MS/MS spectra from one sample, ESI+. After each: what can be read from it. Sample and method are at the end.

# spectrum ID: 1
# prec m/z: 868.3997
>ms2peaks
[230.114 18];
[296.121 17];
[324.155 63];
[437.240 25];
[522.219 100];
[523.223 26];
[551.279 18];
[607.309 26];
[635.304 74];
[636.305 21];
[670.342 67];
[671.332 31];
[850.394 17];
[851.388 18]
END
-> Best ion formula, uncertain: C37H58N9O15+. (p = 0.79). RT 179 s.
Annotated peaks: m/z 850.394 C37H56N9O14+ loss of H2O

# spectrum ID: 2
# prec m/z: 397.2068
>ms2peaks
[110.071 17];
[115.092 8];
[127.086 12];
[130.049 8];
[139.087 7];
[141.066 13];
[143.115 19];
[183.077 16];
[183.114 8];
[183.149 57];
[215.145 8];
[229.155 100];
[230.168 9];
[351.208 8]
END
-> C18H29N4O6+; most likely C18H28N4O6 as [M+H]+. No structure assigned. Class: Polypeptides. A better scan would help confirm this. (p = 0.88). RT 173 s.
Ranked candidates for C18H28N4O6 [M+H]+: CCC(C)C(NC(=O)C1CCCN1C(=O)CNC(=O)C1CCC(=O)N1)C(=O)O (in silico) 0.11 | CC(C)CC(NC(=O)C1CCCN1C(=O)CNC(=O)C1CCC(=O)N1)C(=O)O (in silico) 0.06 | not listed 0.83
Annotated peaks: m/z 110.071 C5H8N3+ | m/z 127.086 C6H11N2O+ | m/z 130.049 C5H8NO3+ | m/z 139.087 C7H11N2O+ | m/z 141.066 C6H9N2O2+ | m/z 183.077 C8H11N2O3+ | m/z 183.114 C9H15N2O2+ | m/z 183.149 C10H19N2O+ | m/z 215.145 C15H19O+ | m/z 229.155 C11H21N2O3+

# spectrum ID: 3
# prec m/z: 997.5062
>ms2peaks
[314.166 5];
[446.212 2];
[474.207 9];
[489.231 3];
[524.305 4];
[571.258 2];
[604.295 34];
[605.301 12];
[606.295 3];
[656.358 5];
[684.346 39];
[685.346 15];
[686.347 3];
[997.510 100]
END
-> Best ion formula, uncertain: C46H69N12O13+. (p = 0.58). RT 173 s.

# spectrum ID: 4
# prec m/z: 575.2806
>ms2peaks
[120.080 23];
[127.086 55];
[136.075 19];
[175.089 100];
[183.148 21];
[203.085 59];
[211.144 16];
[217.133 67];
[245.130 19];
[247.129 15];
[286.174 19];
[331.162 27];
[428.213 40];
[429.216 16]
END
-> C27H39N6O8+; most likely C27H38N6O8 as [M+H]+. No structure assigned. (p = 0.88). RT 175 s.
Ranked candidates for C27H38N6O8 [M+H]+: CC(NC(=O)CNC(=O)C1CCCN1C(=O)C1CCCN1C(=O)C(N)Cc1ccccc1)C(=O)NC(CO)C(=O)O (in silico) 0.14 | NC(=O)CCC(NC(=O)C1CCCN1C(=O)C1CCCN1C(=O)C(N)Cc1ccccc1)C(=O)NC(CO)C(=O)O 0.07 | not listed 0.79
Annotated peaks: m/z 120.080 C8H10N+ | m/z 127.086 C6H11N2O+ | m/z 136.075 C8H10NO+ | m/z 183.148 C10H19N2O+ | m/z 203.085 C16H11+ | m/z 211.144 C11H19N2O2+ | m/z 217.133 C13H17N2O+

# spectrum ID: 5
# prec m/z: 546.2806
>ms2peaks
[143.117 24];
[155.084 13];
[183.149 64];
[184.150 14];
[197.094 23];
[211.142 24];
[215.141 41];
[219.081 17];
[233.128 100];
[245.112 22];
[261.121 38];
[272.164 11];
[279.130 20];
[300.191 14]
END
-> Unassigned. RT 178 s.

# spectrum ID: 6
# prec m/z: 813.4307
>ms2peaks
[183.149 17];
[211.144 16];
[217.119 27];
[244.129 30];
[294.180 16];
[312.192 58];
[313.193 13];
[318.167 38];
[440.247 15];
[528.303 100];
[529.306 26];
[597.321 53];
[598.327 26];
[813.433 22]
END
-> C36H61N8O13+; most likely C36H60N8O13 as [M+H]+. No structure assigned. (p = 0.80). RT 177 s.
Annotated peaks: m/z 183.149 C10H19N2O+ | m/z 211.144 C11H19N2O2+ | m/z 813.433 precursor

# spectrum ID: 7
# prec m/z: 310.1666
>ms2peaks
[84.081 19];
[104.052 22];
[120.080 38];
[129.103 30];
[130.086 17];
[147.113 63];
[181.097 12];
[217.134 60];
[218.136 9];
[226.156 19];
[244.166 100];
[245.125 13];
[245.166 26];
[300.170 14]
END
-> By mass alone: 84.081 C5H10N+. Possible markers: 84.081 (lysine or pipecolate immonium). RT 174 s.

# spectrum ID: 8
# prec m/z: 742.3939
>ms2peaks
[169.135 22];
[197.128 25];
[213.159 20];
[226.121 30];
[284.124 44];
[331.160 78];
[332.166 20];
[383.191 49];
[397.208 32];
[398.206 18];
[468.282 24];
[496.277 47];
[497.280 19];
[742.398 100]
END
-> Tentatively CCC(C)C(NC(=O)C(CCC(=O)O)NC(=O)CNC(=O)C1CCCN1C(=O)C(N)C(C)C)C(=O)NC(C(=O)NC(CCC(=O)O)C(=O)O)C(C)C or a related isomer (C33H55N7O12, [M+H]+). (p = 0.51). RT 179 s.
Ranked candidates for C33H55N7O12 [M+H]+: CCC(C)C(NC(=O)C(CCC(=O)O)NC(=O)CNC(=O)C1CCCN1C(=O)C(N)C(C)C)C(=O)NC(C(=O)NC(CCC(=O)O)C(=O)O)C(C)C 0.29 | not listed 0.71
Annotated peaks: m/z 169.135 C9H17N2O+ | m/z 197.128 C10H17N2O2+ | m/z 213.159 C11H21N2O2+ | m/z 742.398 precursor

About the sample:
MS platform: maXis
Time: 3 h
Setting: bioreactor
Treatment: Tyrosocholic acid
Data set: Bile Acid Bioreactor Samples
